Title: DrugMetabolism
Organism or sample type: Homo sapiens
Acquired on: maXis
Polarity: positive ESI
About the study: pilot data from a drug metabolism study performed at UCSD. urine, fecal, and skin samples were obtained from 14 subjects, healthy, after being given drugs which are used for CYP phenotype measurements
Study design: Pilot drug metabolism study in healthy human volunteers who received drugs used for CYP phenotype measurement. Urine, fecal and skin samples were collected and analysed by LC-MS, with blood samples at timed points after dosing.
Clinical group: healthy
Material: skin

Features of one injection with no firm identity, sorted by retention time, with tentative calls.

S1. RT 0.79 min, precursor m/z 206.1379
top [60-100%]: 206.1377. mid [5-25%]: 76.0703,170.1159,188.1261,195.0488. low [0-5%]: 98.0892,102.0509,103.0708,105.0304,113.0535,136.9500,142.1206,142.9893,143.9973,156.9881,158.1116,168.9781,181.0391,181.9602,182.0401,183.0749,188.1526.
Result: Precursor loses H2O to 188.1261, 2 H2O to 170.1159. Fragment formulas: 188.1261 C9H18NO3+, 170.1159 C9H16NO2+, 142.1206 C8H16NO+. [M+H]+ of C9H19NO4; best candidate, uncertain: Dexpanthenol, CC(C)(CO)C(O)C(=O)NCCCO.

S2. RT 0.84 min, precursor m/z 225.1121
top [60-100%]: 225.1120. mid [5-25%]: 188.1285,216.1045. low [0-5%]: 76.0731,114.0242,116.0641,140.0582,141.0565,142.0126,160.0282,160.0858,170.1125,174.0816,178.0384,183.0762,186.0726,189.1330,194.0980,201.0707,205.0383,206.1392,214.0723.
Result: No confident formula. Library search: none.

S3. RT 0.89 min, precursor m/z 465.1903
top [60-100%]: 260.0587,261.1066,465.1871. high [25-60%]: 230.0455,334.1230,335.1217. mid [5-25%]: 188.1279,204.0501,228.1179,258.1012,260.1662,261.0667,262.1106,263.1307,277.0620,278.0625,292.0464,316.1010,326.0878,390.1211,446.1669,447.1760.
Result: Precursor loses H2O to 447.1760. Tentative formulas, best first: C21H30N4O6P+ (100% of fragment height). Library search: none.
